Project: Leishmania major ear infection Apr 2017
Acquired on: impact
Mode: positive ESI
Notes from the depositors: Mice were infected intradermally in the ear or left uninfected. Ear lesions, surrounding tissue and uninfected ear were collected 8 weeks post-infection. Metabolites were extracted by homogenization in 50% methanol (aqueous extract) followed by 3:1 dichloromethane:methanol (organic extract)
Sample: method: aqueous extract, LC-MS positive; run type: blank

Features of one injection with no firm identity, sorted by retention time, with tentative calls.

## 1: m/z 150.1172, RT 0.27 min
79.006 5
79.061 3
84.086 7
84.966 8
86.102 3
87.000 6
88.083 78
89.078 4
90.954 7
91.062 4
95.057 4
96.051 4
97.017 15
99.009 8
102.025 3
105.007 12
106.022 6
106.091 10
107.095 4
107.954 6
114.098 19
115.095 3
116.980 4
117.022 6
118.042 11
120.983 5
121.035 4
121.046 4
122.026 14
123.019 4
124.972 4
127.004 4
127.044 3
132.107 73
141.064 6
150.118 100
Losses from the precursor: H2O to 132.107.

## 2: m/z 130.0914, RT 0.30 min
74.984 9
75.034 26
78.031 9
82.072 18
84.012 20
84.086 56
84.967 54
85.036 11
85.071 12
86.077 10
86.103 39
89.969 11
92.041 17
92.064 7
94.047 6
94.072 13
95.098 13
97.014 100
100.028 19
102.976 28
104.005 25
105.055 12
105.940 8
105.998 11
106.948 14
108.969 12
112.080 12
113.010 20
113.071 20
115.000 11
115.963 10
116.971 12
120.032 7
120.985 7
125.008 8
Losses from the precursor: CO2 to 86.103, CH3NO to 85.071, CH2O2 to 84.086.

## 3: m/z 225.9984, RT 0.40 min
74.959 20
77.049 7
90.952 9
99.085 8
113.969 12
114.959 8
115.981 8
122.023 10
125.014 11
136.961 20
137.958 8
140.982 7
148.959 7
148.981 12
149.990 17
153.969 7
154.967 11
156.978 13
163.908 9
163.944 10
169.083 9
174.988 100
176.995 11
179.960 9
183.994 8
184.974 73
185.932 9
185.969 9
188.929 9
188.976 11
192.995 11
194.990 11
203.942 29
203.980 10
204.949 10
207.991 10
Candidate ion formulas, none certain: C9H8NO2S2+ (44% of fragment height).

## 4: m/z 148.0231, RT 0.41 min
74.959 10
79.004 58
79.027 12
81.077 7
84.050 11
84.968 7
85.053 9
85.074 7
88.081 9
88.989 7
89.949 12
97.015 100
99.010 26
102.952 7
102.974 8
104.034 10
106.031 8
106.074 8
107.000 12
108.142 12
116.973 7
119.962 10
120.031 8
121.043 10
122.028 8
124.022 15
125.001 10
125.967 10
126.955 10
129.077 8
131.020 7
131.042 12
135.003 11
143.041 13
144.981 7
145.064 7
Candidate ion formulas, none certain: C4H6NO5+ (31% of fragment height).

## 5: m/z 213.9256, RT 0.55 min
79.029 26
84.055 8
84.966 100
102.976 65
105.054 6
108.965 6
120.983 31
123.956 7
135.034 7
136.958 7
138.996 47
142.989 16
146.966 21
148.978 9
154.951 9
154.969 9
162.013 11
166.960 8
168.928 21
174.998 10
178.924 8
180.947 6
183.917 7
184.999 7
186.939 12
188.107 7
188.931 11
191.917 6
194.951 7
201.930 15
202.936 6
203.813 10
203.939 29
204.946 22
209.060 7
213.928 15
No annotation.

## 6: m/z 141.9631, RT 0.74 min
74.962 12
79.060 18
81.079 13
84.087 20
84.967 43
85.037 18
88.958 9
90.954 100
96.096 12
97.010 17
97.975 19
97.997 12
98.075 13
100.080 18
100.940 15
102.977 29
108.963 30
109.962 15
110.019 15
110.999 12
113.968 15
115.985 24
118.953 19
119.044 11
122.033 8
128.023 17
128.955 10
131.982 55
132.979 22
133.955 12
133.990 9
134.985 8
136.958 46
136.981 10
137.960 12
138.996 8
Likely inorganic or metal-containing ion. This scan alone may not settle the call. (p = 0.78)

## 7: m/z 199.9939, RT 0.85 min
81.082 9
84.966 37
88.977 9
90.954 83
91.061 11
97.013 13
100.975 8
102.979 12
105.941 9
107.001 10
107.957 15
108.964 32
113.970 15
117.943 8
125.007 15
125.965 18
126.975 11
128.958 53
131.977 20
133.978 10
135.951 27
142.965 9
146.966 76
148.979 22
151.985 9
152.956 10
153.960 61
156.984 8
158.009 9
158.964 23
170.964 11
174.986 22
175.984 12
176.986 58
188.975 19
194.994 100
Likely inorganic or metal-containing ion. (p = 0.80)

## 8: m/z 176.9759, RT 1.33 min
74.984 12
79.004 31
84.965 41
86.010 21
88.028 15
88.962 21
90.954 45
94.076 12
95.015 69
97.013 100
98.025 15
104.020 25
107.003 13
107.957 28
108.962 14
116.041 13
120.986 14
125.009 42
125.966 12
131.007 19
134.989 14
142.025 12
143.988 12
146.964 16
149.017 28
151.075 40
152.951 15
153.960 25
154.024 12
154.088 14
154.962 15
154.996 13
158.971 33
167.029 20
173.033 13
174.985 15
Not annotated.

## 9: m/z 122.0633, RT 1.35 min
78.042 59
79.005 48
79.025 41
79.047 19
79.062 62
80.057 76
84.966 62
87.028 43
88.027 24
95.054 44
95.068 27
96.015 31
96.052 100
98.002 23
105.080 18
Losses from the precursor: HCN to 95.054, H2O + NH3 to 87.028.

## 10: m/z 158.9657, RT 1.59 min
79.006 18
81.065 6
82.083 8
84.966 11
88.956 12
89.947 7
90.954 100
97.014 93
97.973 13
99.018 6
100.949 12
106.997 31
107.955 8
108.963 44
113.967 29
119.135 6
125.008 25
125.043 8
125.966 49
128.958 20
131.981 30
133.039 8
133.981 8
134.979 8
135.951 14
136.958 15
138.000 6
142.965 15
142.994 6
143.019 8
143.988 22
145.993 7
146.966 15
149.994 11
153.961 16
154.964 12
Likely inorganic or metal-containing ion. (p = 0.80)

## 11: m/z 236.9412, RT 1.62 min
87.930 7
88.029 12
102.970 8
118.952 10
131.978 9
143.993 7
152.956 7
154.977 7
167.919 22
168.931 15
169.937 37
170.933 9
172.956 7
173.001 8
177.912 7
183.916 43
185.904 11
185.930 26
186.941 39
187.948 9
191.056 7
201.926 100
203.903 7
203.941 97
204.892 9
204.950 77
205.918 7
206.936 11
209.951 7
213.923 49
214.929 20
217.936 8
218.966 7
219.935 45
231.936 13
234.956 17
Likely inorganic or metal-containing ion. This scan alone may not settle the call. (p = 0.77)

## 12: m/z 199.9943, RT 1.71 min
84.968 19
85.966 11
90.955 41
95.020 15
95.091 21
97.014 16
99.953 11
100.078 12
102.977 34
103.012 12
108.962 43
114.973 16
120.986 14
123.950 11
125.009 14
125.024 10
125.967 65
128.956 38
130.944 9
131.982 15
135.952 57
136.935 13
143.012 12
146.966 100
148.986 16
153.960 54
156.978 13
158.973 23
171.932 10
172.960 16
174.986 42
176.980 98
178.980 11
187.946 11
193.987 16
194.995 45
Likely inorganic or metal-containing ion. This scan alone may not settle the call. (p = 0.78)

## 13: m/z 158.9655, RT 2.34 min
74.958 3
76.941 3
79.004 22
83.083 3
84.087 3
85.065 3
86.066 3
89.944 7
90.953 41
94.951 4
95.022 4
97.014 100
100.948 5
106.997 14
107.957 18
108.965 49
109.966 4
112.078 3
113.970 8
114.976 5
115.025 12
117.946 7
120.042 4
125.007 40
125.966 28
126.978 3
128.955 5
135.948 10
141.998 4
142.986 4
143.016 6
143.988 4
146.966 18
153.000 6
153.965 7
Likely inorganic or metal-containing ion. (p = 0.80)

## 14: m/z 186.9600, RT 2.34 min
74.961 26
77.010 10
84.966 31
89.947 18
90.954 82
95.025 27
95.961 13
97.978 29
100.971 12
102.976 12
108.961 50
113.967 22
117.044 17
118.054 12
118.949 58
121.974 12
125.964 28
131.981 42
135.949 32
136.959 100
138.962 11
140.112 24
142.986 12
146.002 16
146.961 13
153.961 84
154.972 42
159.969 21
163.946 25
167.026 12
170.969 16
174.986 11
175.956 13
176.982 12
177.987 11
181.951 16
Likely inorganic or metal-containing ion. This scan alone may not settle the call. (p = 0.78)

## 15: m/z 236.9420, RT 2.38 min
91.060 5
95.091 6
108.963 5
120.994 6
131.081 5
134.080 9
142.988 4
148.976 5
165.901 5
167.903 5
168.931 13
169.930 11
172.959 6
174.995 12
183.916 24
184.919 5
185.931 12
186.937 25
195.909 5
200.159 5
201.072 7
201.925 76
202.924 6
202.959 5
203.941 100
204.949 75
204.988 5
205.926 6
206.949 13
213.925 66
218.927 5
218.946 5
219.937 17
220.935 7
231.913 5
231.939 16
Likely inorganic or metal-containing ion. This scan alone may not settle the call. (p = 0.78)

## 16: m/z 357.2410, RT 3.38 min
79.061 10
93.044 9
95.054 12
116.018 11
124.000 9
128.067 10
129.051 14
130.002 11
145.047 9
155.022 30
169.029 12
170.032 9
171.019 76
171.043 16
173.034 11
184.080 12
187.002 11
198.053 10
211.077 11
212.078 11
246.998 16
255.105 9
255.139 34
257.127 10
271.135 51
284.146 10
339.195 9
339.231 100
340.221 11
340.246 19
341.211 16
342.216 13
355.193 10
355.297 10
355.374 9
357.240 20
Losses from the precursor: H2O to 339.231.
